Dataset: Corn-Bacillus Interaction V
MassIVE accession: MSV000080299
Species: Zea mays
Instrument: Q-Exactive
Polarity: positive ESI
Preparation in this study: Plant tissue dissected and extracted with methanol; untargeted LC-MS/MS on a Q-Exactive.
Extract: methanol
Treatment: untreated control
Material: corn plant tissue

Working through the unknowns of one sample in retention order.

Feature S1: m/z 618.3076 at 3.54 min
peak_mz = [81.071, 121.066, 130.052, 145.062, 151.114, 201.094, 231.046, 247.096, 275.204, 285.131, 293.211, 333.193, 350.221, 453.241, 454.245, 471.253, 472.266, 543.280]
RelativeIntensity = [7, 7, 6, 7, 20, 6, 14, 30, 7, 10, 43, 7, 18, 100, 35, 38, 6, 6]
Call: Tentative composition C28H48N3O10S+.
Candidates for C28H47N3O10S [M+H]+, with the chance of each: CCCCCC(O)C(C=CC(=O)CCCCCCCC(=O)O)SCC(NC(=O)CCC(N)C(=O)O)C(=O)NCC(=O)O (in silico) 13%; other 87%
Peaks: 81.071: C6H9+; 121.066: C8H9O+; 145.062: C5H9N2O3+; 201.094: C10H17O2S+; 231.046: C4H11N2O9+; 247.096: C14H15O4+; 275.204: C15H31O2S+; 293.211: C18H29O3+; 333.193: C16H29O7+; 471.253: C23H39N2O6S+

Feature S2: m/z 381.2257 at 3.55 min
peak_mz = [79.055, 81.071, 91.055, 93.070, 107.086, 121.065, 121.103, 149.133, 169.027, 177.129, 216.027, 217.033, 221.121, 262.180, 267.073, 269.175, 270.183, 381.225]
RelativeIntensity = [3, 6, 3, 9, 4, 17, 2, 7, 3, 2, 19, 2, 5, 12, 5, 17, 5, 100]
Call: Tentative composition C21H33O6+. This scan alone may not settle the call.
Peaks: 79.055: C6H7+; 81.071: C6H9+; 91.055: C7H7+; 93.070: C7H9+; 107.086: C8H11+; 121.065: C8H9O+; 149.133: C11H17+; 269.175: C15H25O4+; 381.225: C21H33O6+ (precursor)

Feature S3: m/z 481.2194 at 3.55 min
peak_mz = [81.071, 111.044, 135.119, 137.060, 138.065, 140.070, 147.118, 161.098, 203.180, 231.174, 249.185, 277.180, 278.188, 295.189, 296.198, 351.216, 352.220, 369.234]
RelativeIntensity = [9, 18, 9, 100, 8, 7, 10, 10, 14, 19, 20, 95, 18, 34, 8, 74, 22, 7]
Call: By mass alone: 81.071 C6H9+. Formula: undetermined. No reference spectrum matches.

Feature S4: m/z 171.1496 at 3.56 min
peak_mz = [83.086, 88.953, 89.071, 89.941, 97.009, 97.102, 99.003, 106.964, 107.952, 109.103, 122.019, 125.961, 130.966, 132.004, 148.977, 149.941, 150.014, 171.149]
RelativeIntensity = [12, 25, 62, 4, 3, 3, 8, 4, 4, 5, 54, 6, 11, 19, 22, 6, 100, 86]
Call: Tentative composition C9H19N2O+. This spectrum alone may not be enough to confirm it. Some main peaks are unassigned, so the spectrum may be mixed.

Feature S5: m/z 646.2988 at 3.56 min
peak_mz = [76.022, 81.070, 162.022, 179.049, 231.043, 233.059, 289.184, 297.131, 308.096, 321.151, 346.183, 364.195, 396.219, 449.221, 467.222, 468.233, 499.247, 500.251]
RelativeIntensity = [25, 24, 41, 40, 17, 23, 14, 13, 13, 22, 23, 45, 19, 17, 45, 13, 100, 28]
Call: By mass alone: 81.070 C6H9+. Formula: undetermined. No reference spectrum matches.

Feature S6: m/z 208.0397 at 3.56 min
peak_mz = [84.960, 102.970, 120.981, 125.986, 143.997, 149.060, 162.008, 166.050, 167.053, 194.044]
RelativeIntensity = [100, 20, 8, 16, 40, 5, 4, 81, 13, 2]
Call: Likely calcium adduct ion: CaC7H10N3O2+. This scan alone may not settle the call.

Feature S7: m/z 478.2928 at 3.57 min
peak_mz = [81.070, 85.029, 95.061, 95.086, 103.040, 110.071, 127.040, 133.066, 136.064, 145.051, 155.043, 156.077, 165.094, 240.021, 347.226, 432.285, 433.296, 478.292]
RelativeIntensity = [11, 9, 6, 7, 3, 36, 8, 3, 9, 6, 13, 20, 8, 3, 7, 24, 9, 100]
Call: Mass differences fit CH2O2 to 432.285. By mass alone: 103.040 C4H7O3+, 95.086 C7H11+, 95.061 C5H7N2+, 85.029 C4H5O2+, 81.070 C6H9+. Ranked ion formulas (unconfirmed): C25H40N3O6+ (score 0.27, explains 87%). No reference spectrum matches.

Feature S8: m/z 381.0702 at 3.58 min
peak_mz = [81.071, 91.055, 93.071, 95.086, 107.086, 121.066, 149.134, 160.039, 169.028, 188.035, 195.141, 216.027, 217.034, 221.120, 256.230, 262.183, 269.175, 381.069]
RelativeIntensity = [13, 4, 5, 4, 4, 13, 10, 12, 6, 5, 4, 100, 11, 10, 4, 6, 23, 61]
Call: By mass alone: 81.071 C6H9+. Ranked ion formulas (unconfirmed): C12H18N2O10P+ (score 0.26, explains 65%). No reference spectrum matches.

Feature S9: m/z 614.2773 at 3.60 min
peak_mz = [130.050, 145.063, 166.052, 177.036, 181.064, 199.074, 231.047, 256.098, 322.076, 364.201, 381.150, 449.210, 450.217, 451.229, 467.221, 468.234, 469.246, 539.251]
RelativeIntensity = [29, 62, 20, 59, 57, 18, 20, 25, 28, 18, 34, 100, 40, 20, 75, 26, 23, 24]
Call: Tentative composition C28H44N3O10S+. This scan alone may not settle the call.
Peaks: 130.050: C5H8NO3+; 145.063: C8H7N3+•; 166.052: C11H6N2+•; 177.036: C8H7N3S+•; 256.098: C15H14NO3+; 467.221: C23H35N2O6S+

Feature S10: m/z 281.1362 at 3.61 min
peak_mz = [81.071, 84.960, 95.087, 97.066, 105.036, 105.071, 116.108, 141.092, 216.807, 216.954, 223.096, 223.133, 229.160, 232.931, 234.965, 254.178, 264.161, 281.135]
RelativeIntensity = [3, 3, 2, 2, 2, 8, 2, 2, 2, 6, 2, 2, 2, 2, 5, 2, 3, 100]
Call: By mass alone: 141.092 C8H13O2+, 116.108 C6H14NO+, 105.071 C8H9+, 97.066 C6H9O+, 95.087 C7H11+, 81.071 C6H9+. Formula: undetermined. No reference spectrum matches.

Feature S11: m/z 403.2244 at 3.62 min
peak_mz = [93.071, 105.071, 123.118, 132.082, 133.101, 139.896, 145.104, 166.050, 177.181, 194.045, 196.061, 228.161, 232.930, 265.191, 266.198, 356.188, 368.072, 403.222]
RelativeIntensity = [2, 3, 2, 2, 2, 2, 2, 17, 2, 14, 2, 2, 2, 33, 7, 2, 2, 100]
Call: Tentative composition C25H32NaO3+. This ion alone may not settle the call.

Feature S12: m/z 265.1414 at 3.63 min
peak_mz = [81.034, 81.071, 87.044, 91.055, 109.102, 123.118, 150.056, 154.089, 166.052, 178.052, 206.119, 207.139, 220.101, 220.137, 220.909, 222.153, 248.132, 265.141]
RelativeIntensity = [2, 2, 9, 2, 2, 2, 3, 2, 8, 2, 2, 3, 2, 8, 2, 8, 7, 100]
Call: Ion formula C13H22NaO4+; adduct and structure open. This ion alone may not settle the call.

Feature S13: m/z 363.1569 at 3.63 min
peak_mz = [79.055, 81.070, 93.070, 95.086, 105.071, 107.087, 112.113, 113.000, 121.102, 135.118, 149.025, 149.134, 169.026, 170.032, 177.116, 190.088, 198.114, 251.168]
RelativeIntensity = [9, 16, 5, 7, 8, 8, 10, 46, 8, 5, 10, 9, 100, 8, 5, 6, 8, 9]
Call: By mass alone: 105.071 C8H9+, 95.086 C7H11+, 81.070 C6H9+, 79.055 C6H7+. Formula: undetermined. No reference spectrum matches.

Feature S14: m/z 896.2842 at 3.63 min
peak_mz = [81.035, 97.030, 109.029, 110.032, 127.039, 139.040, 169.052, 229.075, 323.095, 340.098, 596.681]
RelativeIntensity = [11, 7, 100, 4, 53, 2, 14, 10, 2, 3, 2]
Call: Tentative composition C40H50NO22+. This scan alone may not settle the call.
Peaks: 81.035: C5H5O+; 97.030: C5H5O2+; 109.029: C6H5O2+; 127.039: C6H7O3+; 169.052: C11H7NO+•

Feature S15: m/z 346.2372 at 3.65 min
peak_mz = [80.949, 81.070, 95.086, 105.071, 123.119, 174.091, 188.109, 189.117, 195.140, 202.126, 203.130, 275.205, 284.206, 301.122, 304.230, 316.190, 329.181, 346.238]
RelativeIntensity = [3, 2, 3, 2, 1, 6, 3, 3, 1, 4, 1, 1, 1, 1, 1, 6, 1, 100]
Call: Tentative composition C21H32NO3+.

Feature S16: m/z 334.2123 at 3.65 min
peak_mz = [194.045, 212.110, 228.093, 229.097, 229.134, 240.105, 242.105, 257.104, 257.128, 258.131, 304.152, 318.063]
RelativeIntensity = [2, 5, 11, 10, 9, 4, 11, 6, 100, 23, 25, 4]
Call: Tentative composition C18H28N3O3+.
Peaks: 229.134: C14H17N2O+; 257.128: C15H17N2O2+ (loss of C3H11NO)

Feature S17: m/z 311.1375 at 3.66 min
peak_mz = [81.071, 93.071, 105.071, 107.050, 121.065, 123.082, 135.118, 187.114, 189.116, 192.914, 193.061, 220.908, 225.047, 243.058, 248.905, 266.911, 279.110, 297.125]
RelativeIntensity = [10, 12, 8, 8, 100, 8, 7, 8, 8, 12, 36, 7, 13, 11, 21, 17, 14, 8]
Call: Likely formula C16H20N2O3 ([M+Na]+, ion C16H20N2NaO3+). This ion alone may not settle the call.
Peaks: 81.071: C6H9+; 93.071: C7H9+; 105.071: C8H9+; 107.050: C7H7O+; 121.065: C8H9O+; 193.061: C9H9N2O3+; 279.110: C15H16N2NaO2+ (loss of CH4O)

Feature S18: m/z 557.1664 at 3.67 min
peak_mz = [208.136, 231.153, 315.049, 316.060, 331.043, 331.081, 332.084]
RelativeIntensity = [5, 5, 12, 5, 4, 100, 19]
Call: Likely formula C28H30O13 ([M+H-H2O]+, ion C28H29O12+). This scan alone may not settle the call.
Peaks: 315.049: C16H11O7+; 331.081: C17H15O7+

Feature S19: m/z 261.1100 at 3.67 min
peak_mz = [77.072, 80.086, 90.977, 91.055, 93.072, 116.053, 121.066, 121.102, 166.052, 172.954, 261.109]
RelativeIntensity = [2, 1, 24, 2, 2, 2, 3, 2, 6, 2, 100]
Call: Tentative composition C13H18NaO4+. This ion alone may not settle the call.

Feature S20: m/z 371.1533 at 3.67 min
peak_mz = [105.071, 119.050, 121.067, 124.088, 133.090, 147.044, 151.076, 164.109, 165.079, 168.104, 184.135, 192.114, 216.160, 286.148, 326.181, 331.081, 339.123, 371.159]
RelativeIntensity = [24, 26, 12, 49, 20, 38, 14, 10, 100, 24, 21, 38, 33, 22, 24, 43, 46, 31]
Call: Tentative composition C19H23N4O2S+. This scan alone may not settle the call.
Candidates, with the chance of each: CCN(CCO)c1ccc(N=Nc2sc3cc(OC)ccc3[n+]2C)cc1 as [M]+ 30%; CCOc1ccc2nc(N=Nc3ccc(N(CC)CCO)cc3)sc2c1 as [M+H]+ 3%; other 67%
Peaks: 119.050: C8H7O+; 147.044: C9H7O2+; 151.076: C9H11O2+; 165.079: C9H11NO2+•; 192.114: C10H14N3O+

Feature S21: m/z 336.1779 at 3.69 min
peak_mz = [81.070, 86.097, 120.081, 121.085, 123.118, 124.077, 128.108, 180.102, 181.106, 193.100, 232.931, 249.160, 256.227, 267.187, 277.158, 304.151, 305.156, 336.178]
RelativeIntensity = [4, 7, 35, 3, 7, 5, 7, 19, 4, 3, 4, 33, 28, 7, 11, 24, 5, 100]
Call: Mass differences fit CH4O to 304.151. By mass alone: 124.077 C7H10NO+, 120.081 C8H10N+, 86.097 C5H12N+, 81.070 C6H9+. Commonly read as 120.081 (phenylalanine immonium), 86.097 (leucine or isoleucine immonium), though other structures fit. Formula: undetermined. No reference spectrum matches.

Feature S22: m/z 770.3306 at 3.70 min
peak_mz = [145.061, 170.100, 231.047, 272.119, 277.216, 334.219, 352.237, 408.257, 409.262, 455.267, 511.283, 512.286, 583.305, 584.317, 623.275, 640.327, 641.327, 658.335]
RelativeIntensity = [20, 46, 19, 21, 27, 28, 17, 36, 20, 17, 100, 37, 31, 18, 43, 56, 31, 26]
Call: By mass alone: 145.061 C5H9N2O3+. Formula: undetermined. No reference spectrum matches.

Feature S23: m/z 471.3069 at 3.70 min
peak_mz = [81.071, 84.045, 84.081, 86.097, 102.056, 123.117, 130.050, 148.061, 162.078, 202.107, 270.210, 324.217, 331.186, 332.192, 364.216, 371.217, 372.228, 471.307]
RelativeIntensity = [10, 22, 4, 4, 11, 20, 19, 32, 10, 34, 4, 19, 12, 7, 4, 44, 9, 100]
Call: Tentative composition C24H43N2O7+. This scan alone may not settle the call.
Peaks: 81.071: C6H9+; 84.045: C4H6NO+; 84.081: C5H10N+; 86.097: C5H12N+; 102.056: C4H8NO2+; 123.117: C9H15+; 130.050: C5H8NO3+; 148.061: C5H10NO4+; 162.078: C9H10N2O+•; 202.107: C9H16NO4+; 324.217: C18H30NO4+; 331.186: C15H27N2O6+; 371.217: C18H31N2O6+; 471.307: C24H43N2O7+ (precursor)

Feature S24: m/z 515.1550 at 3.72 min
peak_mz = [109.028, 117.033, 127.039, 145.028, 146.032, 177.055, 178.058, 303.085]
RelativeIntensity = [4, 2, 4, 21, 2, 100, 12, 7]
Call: Likely formula C26H26O11 ([M+H]+, ion C26H27O11+). Class: Cinnamic acids and derivatives.
Candidates for C26H28O12 [M+H-H2O]+, with the chance of each: COc1cc(C=CC(=O)OC2C(O)C(O)C(O)C(OC(=O)C=Cc3ccc(O)c(OC)c3)C2O)ccc1O 9%; COc1cc(C=CC(=O)OC2C(O)C(O)C(OC(=O)C=Cc3ccc(O)c(OC)c3)C(O)C2O)ccc1O 6%; other 85%
Peaks: 145.028: C9H5O2+; 177.055: C10H9O3+; 303.085: C16H15O6+

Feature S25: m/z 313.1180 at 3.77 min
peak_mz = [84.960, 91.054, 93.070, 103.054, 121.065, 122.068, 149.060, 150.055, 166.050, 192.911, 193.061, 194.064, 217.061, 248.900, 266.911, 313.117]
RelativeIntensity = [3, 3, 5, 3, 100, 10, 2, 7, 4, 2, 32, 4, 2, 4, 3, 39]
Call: By mass alone: 93.070 C7H9+. Ranked ion formulas (unconfirmed): C17H17N2O4+ (score 0.46, explains 79%). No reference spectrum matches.
